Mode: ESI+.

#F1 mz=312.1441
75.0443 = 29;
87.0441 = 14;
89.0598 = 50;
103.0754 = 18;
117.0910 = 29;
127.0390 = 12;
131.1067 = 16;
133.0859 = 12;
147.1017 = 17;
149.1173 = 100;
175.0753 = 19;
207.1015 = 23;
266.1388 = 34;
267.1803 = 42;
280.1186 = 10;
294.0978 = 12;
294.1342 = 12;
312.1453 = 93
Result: Likely formula C15H21NO6 ([M+H]+, ion C15H22NO6+). Estimated probability 0.78. Retention time: 218 s.
Annotated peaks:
75.0443 C3H7O2+
87.0441 C4H7O2+
89.0598 C4H9O2+
103.0754 C5H11O2+
117.0910 C6H13O2+ (C9H9NO4 lost)
127.0390 C6H7O3+ (C9H15NO3 lost)
131.1067 C7H15O2+ (C8H7NO4 lost)
133.0859 C6H13O3+ (C9H9NO3 lost)
147.1017 C7H15O3+ (C8H7NO3 lost)
149.1173 C7H17O3+ (C8H5NO3 lost)
175.0753 C11H11O2+ (C4H11NO4 lost)
207.1015 C12H15O3+ (C3H7NO3 lost)
266.1388 C14H20NO4+ (CH2O2 lost)
280.1186 C14H18NO5+ (CH4O lost)
294.1342 C15H20NO5+ (H2O lost)
312.1453 precursor

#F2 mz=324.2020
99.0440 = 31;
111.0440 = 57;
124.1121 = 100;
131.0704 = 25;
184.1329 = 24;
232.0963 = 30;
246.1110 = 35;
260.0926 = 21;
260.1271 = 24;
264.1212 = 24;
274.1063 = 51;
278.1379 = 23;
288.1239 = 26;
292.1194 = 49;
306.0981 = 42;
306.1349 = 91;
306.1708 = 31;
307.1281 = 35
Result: Ion formula probably C14H30NO7+. Another ion of the same compound would help confirm this. Retention time: 222 s.

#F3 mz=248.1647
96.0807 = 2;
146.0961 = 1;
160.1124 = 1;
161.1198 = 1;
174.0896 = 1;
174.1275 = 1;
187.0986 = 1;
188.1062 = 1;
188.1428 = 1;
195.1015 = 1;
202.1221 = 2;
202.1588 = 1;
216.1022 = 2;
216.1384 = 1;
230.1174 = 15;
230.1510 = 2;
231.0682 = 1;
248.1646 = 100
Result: Likely formula C15H21NO2 ([M+H]+, ion C15H22NO2+). Retention time: 225 s.

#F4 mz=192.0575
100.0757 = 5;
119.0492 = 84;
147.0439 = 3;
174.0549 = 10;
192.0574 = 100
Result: Ranked ion formulas (unconfirmed): C11H11ClN+, score 0.76. Retention time: 258 s.

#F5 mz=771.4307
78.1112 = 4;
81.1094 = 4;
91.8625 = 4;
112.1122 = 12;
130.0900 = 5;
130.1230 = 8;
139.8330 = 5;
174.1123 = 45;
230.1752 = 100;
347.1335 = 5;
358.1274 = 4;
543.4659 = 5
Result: By mass alone: 174.1123 C8H16NO3+, 130.1230 C7H16NO+, 112.1122 C7H14N+. Retention time: 288 s.

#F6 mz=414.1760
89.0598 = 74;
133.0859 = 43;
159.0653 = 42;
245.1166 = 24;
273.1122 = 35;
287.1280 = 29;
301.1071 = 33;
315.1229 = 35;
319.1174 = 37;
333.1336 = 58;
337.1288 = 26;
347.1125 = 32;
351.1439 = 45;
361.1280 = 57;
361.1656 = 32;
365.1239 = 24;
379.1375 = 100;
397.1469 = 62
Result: Likely formula C19H24O9 ([M+NH4]+, ion C19H28NO9+). Estimated probability 0.95. Retention time: 291 s.
Annotated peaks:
89.0598 C4H9O2+
133.0859 C6H13O3+
159.0653 C7H11O4+
245.1166 C15H17O3+ (C4H11NO6 lost)
273.1122 C16H17O4+ (C3H11NO5 lost)
287.1280 C17H19O4+ (C2H9NO5 lost)
301.1071 C17H17O5+ (C2H11NO4 lost)
315.1229 C18H19O5+ (CH9NO4 lost)
319.1174 C17H19O6+ (C2H9NO3 lost)
333.1336 C18H21O6+ (CH7NO3 lost)
337.1288 C17H21O7+ (C2H7NO2 lost)
347.1125 C18H19O7+ (CH9NO2 lost)
351.1439 C18H23O7+ (CH5NO2 lost)
361.1280 C19H21O7+ (2 H2O + NH3 lost)
365.1239 C18H21O8+ (CH7NO lost)

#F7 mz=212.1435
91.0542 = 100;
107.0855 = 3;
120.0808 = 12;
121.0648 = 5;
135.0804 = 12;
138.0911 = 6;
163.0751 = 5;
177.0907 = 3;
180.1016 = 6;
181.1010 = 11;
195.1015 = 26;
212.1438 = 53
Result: [M+H]+ of C15H17N; best candidate, uncertain: dibemethine, CN(Cc1ccccc1)Cc1ccccc1. This spectrum alone may not be enough to confirm it. Estimated probability 0.53. Retention time: 297 s.
Annotated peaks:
91.0542 C7H7+ (C8H11N lost)
120.0808 C8H10N+ (C7H8 lost)
181.1010 C14H13+ (CH5N lost)
212.1438 precursor
Candidates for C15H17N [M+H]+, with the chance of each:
dibemethine, CN(Cc1ccccc1)Cc1ccccc1, p=0.53
other, p=0.47

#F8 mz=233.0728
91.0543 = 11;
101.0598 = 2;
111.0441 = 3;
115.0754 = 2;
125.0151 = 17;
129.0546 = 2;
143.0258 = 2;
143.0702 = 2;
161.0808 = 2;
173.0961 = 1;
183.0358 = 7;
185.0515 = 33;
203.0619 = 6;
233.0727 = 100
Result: Likely formula C13H13O2P ([M+H]+, ion C13H14O2P+). Estimated probability 0.74. Retention time: 321 s.
Annotated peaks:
143.0258 C6H8O2P+ (C7H6 lost)
233.0727 precursor
Candidates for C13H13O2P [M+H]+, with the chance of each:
(Diphenylphosphoryl)methanol, O=P(CO)(c1ccccc1)c1ccccc1, p=0.46
other, p=0.54

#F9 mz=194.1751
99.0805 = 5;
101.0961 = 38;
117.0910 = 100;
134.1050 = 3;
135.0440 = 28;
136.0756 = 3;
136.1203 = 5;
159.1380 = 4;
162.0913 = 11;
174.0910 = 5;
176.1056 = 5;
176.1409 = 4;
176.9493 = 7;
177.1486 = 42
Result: Ion formula probably C9H24NO3+. Estimated probability 0.82. Retention time: 327 s.
Annotated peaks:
99.0805 C6H11O+ (C3H13NO2 lost)
101.0961 C6H13O+ (C3H11NO2 lost)
117.0910 C6H13O2+ (C3H11NO lost)
159.1380 C9H19O2+ (H2O + NH3 lost)
177.1486 C9H21O3+ (NH3 lost)

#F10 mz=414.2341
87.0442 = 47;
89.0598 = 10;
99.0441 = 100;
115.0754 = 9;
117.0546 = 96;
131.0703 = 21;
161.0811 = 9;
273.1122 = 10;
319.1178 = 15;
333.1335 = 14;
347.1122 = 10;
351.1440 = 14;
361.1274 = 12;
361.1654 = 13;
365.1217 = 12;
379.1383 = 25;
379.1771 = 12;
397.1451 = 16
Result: By mass alone: 161.0811 C7H13O4+, 131.0703 C6H11O3+, 117.0546 C5H9O3+, 115.0754 C6H11O2+, 99.0441 C5H7O2+, 89.0598 C4H9O2+, 87.0442 C4H7O2+. Ranked ion formulas (unconfirmed): C17H36NO10+, score 0.22. Retention time: 328 s.

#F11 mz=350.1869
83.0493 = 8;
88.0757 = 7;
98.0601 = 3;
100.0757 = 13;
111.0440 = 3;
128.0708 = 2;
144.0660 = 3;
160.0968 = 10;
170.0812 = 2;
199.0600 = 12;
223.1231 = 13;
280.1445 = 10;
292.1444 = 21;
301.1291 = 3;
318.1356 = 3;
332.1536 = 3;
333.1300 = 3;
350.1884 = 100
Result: By mass alone: 144.0660 C6H10NO3+, 128.0708 C6H10NO2+, 111.0440 C6H7O2+, 100.0757 C5H10NO+, 98.0601 C5H8NO+, 88.0757 C4H10NO+, 83.0493 C5H7O+. Ranked ion formulas (unconfirmed): C21H24N3O2+, score 0.32. Retention time: 348 s.

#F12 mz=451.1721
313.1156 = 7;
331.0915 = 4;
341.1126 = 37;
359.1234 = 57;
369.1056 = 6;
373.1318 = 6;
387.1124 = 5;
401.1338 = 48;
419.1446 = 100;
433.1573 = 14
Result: Neutral losses: CH4O to 419.1446. Ranked ion formulas (unconfirmed): C21H27N2O9+, score 0.18. Retention time: 350 s.

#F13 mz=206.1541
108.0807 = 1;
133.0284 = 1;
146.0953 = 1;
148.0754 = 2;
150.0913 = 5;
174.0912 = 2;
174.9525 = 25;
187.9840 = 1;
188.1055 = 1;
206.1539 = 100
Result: Ion formula probably C13H20NO+. Another ion of the same compound would help confirm this. Retention time: 353 s.

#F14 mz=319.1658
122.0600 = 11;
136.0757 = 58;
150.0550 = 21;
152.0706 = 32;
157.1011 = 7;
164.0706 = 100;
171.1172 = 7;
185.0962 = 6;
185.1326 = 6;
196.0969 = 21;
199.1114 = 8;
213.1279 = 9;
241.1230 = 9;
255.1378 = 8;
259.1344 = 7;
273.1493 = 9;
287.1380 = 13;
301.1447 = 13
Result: Likely formula C17H22N2O4 ([M+H]+, ion C17H23N2O4+). Estimated probability 0.88. Retention time: 356 s.
Annotated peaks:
122.0600 C7H8NO+ (C10H15NO3 lost)
136.0757 C8H10NO+ (C9H13NO3 lost)
150.0550 C8H8NO2+ (C9H15NO2 lost)
152.0706 C8H10NO2+ (C9H13NO2 lost)
157.1011 C12H13+ (C5H10N2O4 lost)
164.0706 C9H10NO2+ (C8H13NO2 lost)
171.1172 C13H15+ (C4H8N2O4 lost)
185.0962 C13H13O+ (C4H10N2O3 lost)
185.1326 C14H17+ (C3H6N2O4 lost)
196.0969 C10H14NO3+ (C7H9NO lost)
199.1114 C14H15O+ (C3H8N2O3 lost)
213.1279 C15H17O+ (C2H6N2O3 lost)
241.1230 C16H17O2+ (CH6N2O2 lost)

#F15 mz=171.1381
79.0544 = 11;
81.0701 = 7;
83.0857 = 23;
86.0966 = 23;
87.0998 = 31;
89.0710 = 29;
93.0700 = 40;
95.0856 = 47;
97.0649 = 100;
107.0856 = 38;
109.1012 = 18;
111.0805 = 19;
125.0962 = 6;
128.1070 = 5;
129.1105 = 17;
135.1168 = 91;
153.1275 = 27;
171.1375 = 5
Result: Neutral losses: H2O to 153.1275, 2 H2O to 135.1168. By mass alone: 153.1275 C10H17O+, 128.1070 C7H14NO+, 125.0962 C8H13O+, 111.0805 C7H11O+, 109.1012 C8H13+, 97.0649 C6H9O+, 95.0856 C7H11+, 83.0857 C6H11+, 81.0701 C6H9+. Retention time: 361 s.

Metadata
Source given for the study: environmental samples
MS platform: Q Exactive
Preparation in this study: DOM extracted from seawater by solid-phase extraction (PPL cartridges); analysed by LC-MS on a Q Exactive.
Sample metadata: material: coral reef seawater dissolved organic matter; extract: solid-phase extraction (PPL); method: Q Exactive LC-MS; setting: coral reef
Study: DOM - Curacao Coral Reef
Accession: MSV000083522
